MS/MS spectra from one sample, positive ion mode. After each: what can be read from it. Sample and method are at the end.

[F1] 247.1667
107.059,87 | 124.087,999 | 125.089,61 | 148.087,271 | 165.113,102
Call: Tentative composition C12H19N6+. (p = 0.74). It comes off at 16.4 min.

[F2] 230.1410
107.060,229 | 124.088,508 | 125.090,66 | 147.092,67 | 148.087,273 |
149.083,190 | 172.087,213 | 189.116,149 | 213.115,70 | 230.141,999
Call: Precursor loses NH3 to 213.115. Ranked ion formulas (unconfirmed): C11H21ClN3+ (score 0.19, explains 71%). It comes off at 16.5 min.

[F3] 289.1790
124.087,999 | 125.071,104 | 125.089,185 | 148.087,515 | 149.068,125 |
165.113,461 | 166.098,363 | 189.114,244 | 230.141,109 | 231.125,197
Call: Tentative composition C18H25O3+. (p = 0.84). It comes off at 16.5 min.

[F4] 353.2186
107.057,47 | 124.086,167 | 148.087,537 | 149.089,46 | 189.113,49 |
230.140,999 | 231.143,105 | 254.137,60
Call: Ranked ion formulas (unconfirmed): C17H29N4O4+ (score 0.10, explains 76%). It comes off at 16.6 min.

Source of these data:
Source: Homo sapiens
MS platform: maXis
Study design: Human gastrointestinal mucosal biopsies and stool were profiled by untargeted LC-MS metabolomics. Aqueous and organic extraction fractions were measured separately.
Method: organic extract, maXis
Material: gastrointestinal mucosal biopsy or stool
Project: Human dataset
Tags: Human, Gastrointestinal tract
